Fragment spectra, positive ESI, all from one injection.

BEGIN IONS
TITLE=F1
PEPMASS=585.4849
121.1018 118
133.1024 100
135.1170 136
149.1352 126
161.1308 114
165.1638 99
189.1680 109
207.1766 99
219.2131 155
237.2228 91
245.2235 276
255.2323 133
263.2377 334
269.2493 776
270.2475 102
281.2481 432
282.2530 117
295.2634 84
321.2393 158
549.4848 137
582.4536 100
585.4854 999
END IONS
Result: By mass alone: 165.1638 C12H21+, 135.1170 C10H15+, 121.1018 C9H13+. Retention time: 12.9 min.

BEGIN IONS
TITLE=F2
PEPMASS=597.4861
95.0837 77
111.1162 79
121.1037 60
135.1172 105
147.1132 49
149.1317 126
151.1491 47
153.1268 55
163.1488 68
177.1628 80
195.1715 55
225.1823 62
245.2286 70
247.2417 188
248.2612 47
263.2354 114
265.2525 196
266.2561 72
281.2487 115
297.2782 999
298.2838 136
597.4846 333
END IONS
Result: Tentative composition C39H65O4+. Another ion of the same compound would help confirm this. Estimated probability 0.73. Retention time: 11.2 min.
Annotated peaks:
  597.4846: C39H65O4+ (precursor)
  297.2782: C19H37O2+
  281.2487: C18H33O2+
  265.2525: C18H33O+
  263.2354: C18H31O+
  247.2417: C18H31+
  177.1628: C13H21+
  163.1488: C12H19+
  153.1268: C10H17O+
  151.1491: C11H19+
  149.1317: C11H17+
  135.1172: C10H15+
  111.1162: C8H15+

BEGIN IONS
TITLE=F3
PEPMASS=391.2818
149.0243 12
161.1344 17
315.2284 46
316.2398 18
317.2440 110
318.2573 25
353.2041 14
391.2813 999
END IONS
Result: Tentative composition C22H40NaO4+. Estimated probability 0.66. Retention time: 10.7 min.
Annotated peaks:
  391.2813: C22H40NaO4+ (precursor)
  318.2573: C21H34O2+•
  317.2440: C19H34NaO2+ (C3H6O2 lost)
  315.2284: C19H32NaO2+ (C3H8O2 lost)

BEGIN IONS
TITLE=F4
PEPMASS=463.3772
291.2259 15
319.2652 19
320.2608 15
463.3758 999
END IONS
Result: The ion is C27H52NaO4+. Another ion of the same compound would help confirm this. Retention time: 12.8 min.

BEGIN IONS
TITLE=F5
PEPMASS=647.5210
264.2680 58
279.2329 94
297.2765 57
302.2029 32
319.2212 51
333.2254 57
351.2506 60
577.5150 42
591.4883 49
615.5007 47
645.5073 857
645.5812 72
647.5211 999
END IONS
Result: Ranked ion formulas (unconfirmed): C35H71N2O8+ (80% of fragment height). Retention time: 13.4 min.

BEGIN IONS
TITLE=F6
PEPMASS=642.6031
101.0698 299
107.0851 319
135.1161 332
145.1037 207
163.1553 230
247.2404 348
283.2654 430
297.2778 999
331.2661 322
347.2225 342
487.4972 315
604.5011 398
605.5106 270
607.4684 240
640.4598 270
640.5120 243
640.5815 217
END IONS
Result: Tentative composition C39H80NO5+. Retention time: 12.6 min.

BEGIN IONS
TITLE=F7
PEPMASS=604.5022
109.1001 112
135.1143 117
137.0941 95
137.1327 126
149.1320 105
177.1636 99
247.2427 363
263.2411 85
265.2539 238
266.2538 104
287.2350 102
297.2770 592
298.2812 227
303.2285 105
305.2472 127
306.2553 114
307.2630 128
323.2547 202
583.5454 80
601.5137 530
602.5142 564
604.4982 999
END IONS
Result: By mass alone: 149.1320 C11H17+, 137.1327 C10H17+. Retention time: 12.5 min.

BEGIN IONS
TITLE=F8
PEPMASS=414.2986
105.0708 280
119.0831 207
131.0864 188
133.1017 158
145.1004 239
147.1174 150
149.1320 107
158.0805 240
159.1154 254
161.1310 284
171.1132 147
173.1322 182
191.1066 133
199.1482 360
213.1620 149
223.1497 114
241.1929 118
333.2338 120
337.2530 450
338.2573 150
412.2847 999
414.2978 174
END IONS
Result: By mass alone: 173.1322 C13H17+, 149.1320 C11H17+, 147.1174 C11H15+, 133.1017 C10H13+, 131.0864 C10H11+, 105.0708 C8H9+. Retention time: 11.6 min.

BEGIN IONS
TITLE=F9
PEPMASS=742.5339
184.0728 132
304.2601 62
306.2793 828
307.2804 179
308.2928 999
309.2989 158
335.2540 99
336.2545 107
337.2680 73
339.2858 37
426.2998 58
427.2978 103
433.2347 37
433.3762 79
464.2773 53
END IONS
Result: Tentative composition C41H77NO8P+. Class: Glycerophospholipids. Estimated probability 0.68. Retention time: 9.8 min.
Candidates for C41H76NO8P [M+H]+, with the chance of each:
  LNAPE 18:1/N-18:2, CCCCCC=CCC=CCCCCCCCC(=O)NCCOP(=O)(O)OCC(O)COC(=O)CCCCCCCC=CCCCCCCCC: 0.30
  other: 0.70
Annotated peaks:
  464.2773: C22H43NO7P+
  427.2978: C24H44O4P+
  426.2998: C20H45NO6P+
  336.2545: C20H34NO3+
  308.2928: C20H38NO+
  306.2793: C20H36NO+
  184.0728: C5H15NO4P+

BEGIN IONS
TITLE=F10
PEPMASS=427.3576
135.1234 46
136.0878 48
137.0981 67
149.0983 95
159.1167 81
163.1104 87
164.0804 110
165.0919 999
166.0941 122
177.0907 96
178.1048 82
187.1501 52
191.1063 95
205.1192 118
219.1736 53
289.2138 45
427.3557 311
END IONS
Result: Likely formula C29H46O2 ([M+H]+, ion C29H47O2+). Class: Prenol lipids. A better scan would help confirm this. Estimated probability 0.70. Retention time: 12.5 min.
Candidates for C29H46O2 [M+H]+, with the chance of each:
  CC(C)=CCCC(C)=CCCC(C)CCCC1(C)CCc2c(C)c(O)c(C)c(C)c2O1: 0.30
  CC(C)=CCCC(C)=CCCC(C)=CCCC(C)CCc1c(C)c(O)c(C)c(C)c1O: 0.05
  other: 0.65
Annotated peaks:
  427.3557: C29H47O2+ (precursor)
  219.1736: C15H23O+
  191.1063: C12H15O2+
  177.0907: C11H13O2+
  165.0919: C10H13O2+
  159.1167: C12H15+

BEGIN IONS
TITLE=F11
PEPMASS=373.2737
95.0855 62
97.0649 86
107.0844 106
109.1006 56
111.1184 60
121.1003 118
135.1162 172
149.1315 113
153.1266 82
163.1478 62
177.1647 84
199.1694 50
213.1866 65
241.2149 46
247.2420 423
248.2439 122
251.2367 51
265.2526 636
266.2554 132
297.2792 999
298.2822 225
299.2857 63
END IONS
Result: Ranked ion formulas (unconfirmed): C24H37O3+ (75% of fragment height). Assuming C24H37O3+: main product ions: 265.2526 C18H33O+, 251.2367 C17H31O+, 247.2420 C18H31+, 241.2149 C15H29O2+, 199.1694 C12H23O2+, 177.1647 C13H21+, 163.1478 C12H19+, 153.1266 C10H17O+, 149.1315 C11H17+, 135.1162 C10H15+, 121.1003 C9H13+, 109.1006 C8H13+, 107.0844 C8H11+, 97.0649 C6H9O+, 95.0855 C7H11+. Retention time: 11.2 min.

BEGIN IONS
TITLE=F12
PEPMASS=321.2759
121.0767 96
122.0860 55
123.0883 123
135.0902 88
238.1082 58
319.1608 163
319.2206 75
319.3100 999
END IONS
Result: The ion is C19H38NaO2+. Another ion of the same compound would help confirm this. Much of the strong signal is not assigned to this ion. Retention time: 12.2 min.

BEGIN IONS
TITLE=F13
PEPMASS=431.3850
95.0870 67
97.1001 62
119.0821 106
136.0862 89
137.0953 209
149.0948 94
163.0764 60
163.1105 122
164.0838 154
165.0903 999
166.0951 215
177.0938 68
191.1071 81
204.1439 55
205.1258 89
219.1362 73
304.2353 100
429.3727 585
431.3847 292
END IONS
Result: [M+H]+ of C29H50O2; a weak lead is alpha-Tocopherol, Cc1c(C)c2c(c(C)c1O)CCC(C)(CCCC(C)CCCC(C)CCCC(C)C)O2 or something close to it. A better scan would help confirm this. Estimated probability 0.65. Retention time: 13.1 min.
Annotated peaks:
  431.3847: C29H51O2+ (precursor)
  191.1071: C12H15O2+
  165.0903: C10H13O2+
  164.0838: C10H12O2+•
  163.1105: C11H15O+
  163.0764: C10H11O2+
  137.0953: C9H13O+
  97.1001: C7H13+

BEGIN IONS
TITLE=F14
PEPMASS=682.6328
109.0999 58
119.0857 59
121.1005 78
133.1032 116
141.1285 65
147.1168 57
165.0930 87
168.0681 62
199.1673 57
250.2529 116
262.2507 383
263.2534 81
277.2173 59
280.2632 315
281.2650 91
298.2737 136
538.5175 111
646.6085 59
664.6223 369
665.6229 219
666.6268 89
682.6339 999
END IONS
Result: The ion is C42H84NO5+. Retention time: 11.4 min.

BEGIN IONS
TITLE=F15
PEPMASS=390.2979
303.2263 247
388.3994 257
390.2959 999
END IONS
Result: The ion is C22H41NNaO3+. Another ion of the same compound would help confirm this. Retention time: 9.8 min.

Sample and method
Organism: Homo sapiens
Mass spectrometer: maXis
Study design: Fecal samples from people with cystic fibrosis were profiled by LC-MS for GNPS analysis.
Clinical group: cystic fibrosis
Material: feces
Project: CF Fecal study
